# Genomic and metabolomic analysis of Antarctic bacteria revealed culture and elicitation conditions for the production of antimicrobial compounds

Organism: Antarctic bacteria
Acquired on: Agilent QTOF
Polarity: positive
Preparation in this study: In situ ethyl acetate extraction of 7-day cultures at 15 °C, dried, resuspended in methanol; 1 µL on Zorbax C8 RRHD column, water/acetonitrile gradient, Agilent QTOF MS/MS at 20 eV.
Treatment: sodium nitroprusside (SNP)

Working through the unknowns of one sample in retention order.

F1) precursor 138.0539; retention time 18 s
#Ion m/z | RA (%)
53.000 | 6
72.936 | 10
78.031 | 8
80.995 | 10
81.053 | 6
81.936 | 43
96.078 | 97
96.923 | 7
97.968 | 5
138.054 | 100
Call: Composition C7H8NO2+; not identified further. A better scan would help confirm this. Some main peaks are unassigned, so the spectrum may be mixed.

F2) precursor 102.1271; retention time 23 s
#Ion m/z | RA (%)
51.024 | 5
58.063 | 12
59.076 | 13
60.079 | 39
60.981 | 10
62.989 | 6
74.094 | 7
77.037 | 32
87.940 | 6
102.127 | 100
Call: Composition C6H16N+; not identified further. A better scan would help confirm this.

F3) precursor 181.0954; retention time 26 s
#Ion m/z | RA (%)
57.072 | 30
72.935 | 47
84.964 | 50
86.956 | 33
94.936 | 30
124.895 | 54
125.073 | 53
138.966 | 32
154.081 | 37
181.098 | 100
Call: Ion formula probably C9H13N2O2+. A better scan would help confirm this. Some main peaks are unassigned, so the spectrum may be mixed.

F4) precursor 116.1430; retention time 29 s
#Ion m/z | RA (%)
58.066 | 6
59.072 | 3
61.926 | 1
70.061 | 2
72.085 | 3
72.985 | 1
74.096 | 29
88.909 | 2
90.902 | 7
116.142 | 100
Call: Composition C7H18N+; not identified further. A better scan would help confirm this. (p = 0.98).
Fragment ions: m/z 116.142 C7H18N+ (precursor) | m/z 74.096 C4H12N+ | m/z 58.066 C3H8N+
Possible structures for C7H18N [M]+ (probability): ethyl-dimethyl-propan-2-ylazanium, CC[N+](C)(C)C(C)C, p=0.11 | ethyl-dimethyl-propylazanium, CCC[N+](C)(C)CC, p=0.10 | other, p=0.79

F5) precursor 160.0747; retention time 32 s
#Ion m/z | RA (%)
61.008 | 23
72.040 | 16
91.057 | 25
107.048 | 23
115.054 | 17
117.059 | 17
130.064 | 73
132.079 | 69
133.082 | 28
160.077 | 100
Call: Neutral losses: CO to 132.079, CH2O to 130.064, CH3NO to 115.054. Low-mass fragments fit 115.054 C9H7+. Formula: undetermined. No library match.

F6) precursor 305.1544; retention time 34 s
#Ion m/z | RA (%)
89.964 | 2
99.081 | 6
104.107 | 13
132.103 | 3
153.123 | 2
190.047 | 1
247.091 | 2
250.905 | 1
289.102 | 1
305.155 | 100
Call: Ion formula probably C12H26NaO7+. This ion alone may not settle the call.

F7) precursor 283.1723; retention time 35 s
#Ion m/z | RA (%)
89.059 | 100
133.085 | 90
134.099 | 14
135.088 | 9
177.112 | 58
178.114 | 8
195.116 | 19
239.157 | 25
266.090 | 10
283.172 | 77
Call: [M+H]+ of C12H26O7; a weak lead is Hexaethylene glycol, OCCOCCOCCOCCOCCOCCO or something close to it. A better scan would help confirm this. (p = 0.51).
Fragment ions: m/z 283.172 C12H27O7+ (precursor) | m/z 177.112 C8H17O4+ | m/z 133.085 C6H13O3+ | m/z 89.059 C4H9O2+
Possible structures for C12H26O7 [M+H]+ (probability): Hexaethylene glycol, OCCOCCOCCOCCOCCOCCO, p=0.24 | other, p=0.76

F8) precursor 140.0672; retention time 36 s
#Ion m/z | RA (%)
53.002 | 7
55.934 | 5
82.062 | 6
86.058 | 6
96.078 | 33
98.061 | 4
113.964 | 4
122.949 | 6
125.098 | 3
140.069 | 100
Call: Ion C5H11NNaO2+, likely [M+Na]+ of C5H11NO2; structure open. A better scan would help confirm this. (p = 0.80).
Fragment ions: m/z 140.069 C5H11NNaO2+ (precursor) | m/z 98.061 C5H8NO+ | m/z 96.078 C4H11NNa+ | m/z 86.058 C4H8NO+ | m/z 82.062 C3H9NNa+ | m/z 53.002 C3HO+
